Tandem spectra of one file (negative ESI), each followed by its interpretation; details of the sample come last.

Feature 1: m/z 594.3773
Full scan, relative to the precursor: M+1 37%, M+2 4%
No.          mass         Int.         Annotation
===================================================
1            113.0244     0.03
2            131.0349     0.10         C5H7O4-
3            143.0710     0.03
4            145.0506     0.03
5            145.0871     0.06         C7H13O3-
6            196.0378     0.02
7            224.0693     0.10         C7H15NO5P-
8            242.0797     0.03
9            269.2484     0.04
10           283.2641     0.05         C18H35O2-
11           295.2641     1.00         C19H35O2-
12           296.2675     0.05
13           480.3114     0.03
14           520.3409     0.56         C26H51NO7P- (C3H6O2 lost)
15           521.3439     0.05
ID: A weak lead: LPC 19:1, C27H54NO7P, [M+CH3COO]-. Estimated probability 0.57. RT = 3.9 min CE 30.

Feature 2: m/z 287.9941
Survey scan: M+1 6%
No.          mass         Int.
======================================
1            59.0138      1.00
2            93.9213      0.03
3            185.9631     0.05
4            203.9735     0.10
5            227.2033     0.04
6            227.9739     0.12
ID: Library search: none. Tentative formulas, best first: C8H8N3O5P2- (84% of fragment height); C6H11NO8PS- (84% of fragment height). Top candidate: [M-H]- of C8H9N3O5P2. Under C8H8N3O5P2-: fragments: 227.9739 C6H4N3O3P2-, 203.9735 C4H4N3O3P2-, 59.0138 C2H3O2-. Losses from the precursor: C2H4O2 to 227.9739. RT = 3.9 min CE 30.

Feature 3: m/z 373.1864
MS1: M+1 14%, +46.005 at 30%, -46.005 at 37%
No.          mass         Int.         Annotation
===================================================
1            59.0137      1.00         C2H3O2-
2            87.0090      0.27         C3H3O3-
3            108.0906     0.18
4            143.0724     0.19
5            315.2418     0.17
6            335.6845     0.18
ID: Composition C18H29O8-; not identified further. This scan alone may not settle the call. Estimated probability 0.96. RT = 3.9 min CE 30.

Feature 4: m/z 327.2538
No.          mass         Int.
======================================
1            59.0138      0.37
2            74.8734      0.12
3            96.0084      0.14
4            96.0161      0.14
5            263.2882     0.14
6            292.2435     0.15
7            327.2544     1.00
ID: Ion formula probably C19H35O4-. The spectrum may be mixed. RT = 3.9 min CE 30.

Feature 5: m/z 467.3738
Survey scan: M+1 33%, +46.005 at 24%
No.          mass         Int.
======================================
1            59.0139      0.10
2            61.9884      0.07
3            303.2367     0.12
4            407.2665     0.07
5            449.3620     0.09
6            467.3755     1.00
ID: Ion formula probably C28H51O5-. This scan alone may not settle the call. RT = 3.9 min CE 30.

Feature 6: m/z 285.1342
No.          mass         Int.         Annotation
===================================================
1            57.0348      0.45         C3H5O-
2            59.0140      1.00         C2H3O2-
3            87.0087      0.64         C3H3O3- (C11H18O3 lost)
4            88.0606      0.45
5            182.0629     0.42
6            258.7222     0.46
ID: Ion formula probably C14H21O6-. Estimated probability 0.65. The spectrum may be mixed. RT = 3.9 min CE 30.

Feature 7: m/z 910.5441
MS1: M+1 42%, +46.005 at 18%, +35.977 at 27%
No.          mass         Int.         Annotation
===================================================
1            131.1623     0.33
2            279.2336     0.84         C18H31O2-
3            281.2467     0.47
4            291.1960     0.39         C18H27O3-
5            301.2184     1.00
6            836.5173     0.59
ID: Ion formula probably C48H81NO13P-. This scan alone may not settle the call. Estimated probability 0.77. RT = 3.9 min CE 30.

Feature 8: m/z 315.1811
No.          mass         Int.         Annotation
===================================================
1            59.0138      1.00         C2H3O2-
2            85.9296      0.15
3            87.0092      0.31         C3H3O3-
4            91.0225      0.20
5            142.1499     0.14
6            179.8365     0.16
7            253.2543     0.17
8            255.1231     0.17         C13H19O5- (C3H8O lost)
9            255.2318     0.20
10           297.2441     0.26
11           315.1827     0.22         C16H27O6- precursor
ID: Composition C16H27O6-; not identified further. This scan alone may not settle the call. Estimated probability 0.97. The spectrum may be mixed. RT = 3.9 min CE 30.

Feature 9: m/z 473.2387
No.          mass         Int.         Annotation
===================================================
1            57.9167      0.17
2            59.0138      1.00         C2H3O2-
3            113.0611     0.23         C6H9O2-
4            155.9532     0.17
ID: Ion formula probably C23H37O10-. Another ion of the same compound would help confirm this. Estimated probability 0.54. The spectrum may be mixed. RT = 3.9 min CE 30.

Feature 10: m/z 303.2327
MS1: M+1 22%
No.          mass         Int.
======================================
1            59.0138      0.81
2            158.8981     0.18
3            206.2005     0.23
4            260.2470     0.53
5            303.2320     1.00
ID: Composition C20H31O2-; not identified further. This scan alone may not settle the call. RT = 3.9 min CE 30.

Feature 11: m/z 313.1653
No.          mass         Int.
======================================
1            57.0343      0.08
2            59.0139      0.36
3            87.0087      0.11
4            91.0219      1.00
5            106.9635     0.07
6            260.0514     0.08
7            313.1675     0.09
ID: Ion formula probably C16H25O6-. This scan alone may not settle the call. The spectrum may be mixed. RT = 3.9 min CE 30.

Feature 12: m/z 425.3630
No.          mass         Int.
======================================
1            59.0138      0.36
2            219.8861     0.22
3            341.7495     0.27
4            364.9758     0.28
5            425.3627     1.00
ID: Ion formula probably C26H49O4-. The spectrum may be mixed. RT = 3.9 min CE 30.

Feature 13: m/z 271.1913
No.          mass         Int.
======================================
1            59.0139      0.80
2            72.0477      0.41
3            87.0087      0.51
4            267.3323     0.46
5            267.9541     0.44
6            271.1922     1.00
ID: Ion formula probably C15H27O4-. The spectrum may be mixed. RT = 3.9 min CE 30.

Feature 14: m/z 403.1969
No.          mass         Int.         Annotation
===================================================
1            57.0348      0.14         C3H5O-
2            59.0138      1.00         C2H3O2-
3            102.9724     0.13
4            105.0869     0.13
5            113.0607     0.24         C6H9O2-
6            130.1583     0.16
7            142.0919     0.16
8            192.8395     0.17
9            333.8448     0.14
10           345.2322     0.16
ID: Ion formula probably C19H31O9-. Estimated probability 0.59. The spectrum may be mixed. RT = 3.9 min CE 30.

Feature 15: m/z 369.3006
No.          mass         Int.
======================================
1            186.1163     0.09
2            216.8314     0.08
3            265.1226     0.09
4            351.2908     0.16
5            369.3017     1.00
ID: Ion C22H41O4-, likely [M-H]- of C22H42O4; structure open. The spectrum may be mixed. RT = 3.9 min CE 30.

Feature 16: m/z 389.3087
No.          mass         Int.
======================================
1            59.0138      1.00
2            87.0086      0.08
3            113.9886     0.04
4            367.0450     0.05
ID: Composition C21H42NO5-; not identified further. The selected precursor is its M+1 isotope peak. Estimated probability 0.90. The spectrum may be mixed. RT = 3.9 min CE 30.

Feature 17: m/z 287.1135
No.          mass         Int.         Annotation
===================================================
1            59.0138      1.00         C2H3O2-
2            87.0089      0.09         C3H3O3-
3            133.0656     0.07         C9H9O- (C4H10O6 lost)
4            194.8627     0.07
5            203.9727     0.11
6            227.2020     0.11
7            227.9735     0.16
8            284.8029     0.07
9            287.1142     0.24         C13H19O7- precursor
ID: Ion formula probably C13H19O7-. Estimated probability 0.56. The spectrum may be mixed. RT = 3.9 min CE 30.

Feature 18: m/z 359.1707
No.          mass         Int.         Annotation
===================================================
1            59.0138      1.00         C2H3O2-
2            97.0659      0.10         C6H9O-
3            146.9502     0.07
4            158.0165     0.07
5            196.0415     0.07
6            309.2597     0.08
ID: Ion formula probably C17H27O8-. Estimated probability 0.50. The spectrum may be mixed. RT = 3.9 min CE 30.

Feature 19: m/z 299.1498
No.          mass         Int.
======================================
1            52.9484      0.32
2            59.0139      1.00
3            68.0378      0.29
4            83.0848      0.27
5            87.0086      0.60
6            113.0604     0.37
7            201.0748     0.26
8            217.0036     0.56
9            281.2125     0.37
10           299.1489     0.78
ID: Ion formula probably C15H23O6-. Another ion of the same compound would help confirm this. The spectrum may be mixed. RT = 3.9 min CE 30.

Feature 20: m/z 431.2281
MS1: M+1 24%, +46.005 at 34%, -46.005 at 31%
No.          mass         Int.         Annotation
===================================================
1            59.0137      1.00         C2H3O2-
2            61.9608      0.19
3            175.9021     0.21
4            203.0520     0.20
ID: Composition C21H35O9-; not identified further. This scan alone may not settle the call. Estimated probability 0.95. RT = 3.9 min CE 30.

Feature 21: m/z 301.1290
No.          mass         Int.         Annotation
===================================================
1            59.0138      1.00         C2H3O2-
2            66.0230      0.22
3            87.0092      0.24         C3H3O3-
4            99.0454      0.21         C5H7O2-
5            121.0299     0.18         C7H5O2- (C7H16O5 lost)
6            245.7383     0.21
7            288.3033     0.18
ID: Ion formula probably C14H21O7-. Estimated probability 0.87. The spectrum may be mixed. RT = 3.9 min CE 30.

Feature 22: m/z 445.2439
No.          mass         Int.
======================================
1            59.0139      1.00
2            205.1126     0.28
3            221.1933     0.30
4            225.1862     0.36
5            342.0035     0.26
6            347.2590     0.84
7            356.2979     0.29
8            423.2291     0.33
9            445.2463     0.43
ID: Ion formula probably C22H37O9-. This scan alone may not settle the call. The spectrum may be mixed. RT = 3.9 min CE 30.

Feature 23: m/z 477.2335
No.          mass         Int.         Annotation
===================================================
1            59.0138      1.00         C2H3O2-
2            97.0661      0.34         C6H9O-
3            214.0854     0.23         C10H14O5-•
4            368.0685     0.28
5            429.8819     0.27
ID: Ion formula probably C22H37O11-. Estimated probability 0.55. The spectrum may be mixed. RT = 3.9 min CE 30.

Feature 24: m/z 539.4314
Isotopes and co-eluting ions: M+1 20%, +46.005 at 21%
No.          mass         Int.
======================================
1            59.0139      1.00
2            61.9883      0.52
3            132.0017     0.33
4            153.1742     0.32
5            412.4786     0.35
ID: Ion formula probably C32H59O6-. This scan alone may not settle the call. Some main peaks are unassigned, so the spectrum may be mixed. RT = 3.9 min CE 30.

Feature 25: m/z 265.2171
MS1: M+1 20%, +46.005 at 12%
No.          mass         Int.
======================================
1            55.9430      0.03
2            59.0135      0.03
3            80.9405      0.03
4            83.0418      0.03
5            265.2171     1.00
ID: Composition C17H29O2-; not identified further. This scan alone may not settle the call. RT = 3.9 min CE 30.

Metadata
Mass spectrometer: Thermo Orbitrap ID-X Tribrid
Run type: pooled QC
Method: negative mode lipidomics, C18
Sample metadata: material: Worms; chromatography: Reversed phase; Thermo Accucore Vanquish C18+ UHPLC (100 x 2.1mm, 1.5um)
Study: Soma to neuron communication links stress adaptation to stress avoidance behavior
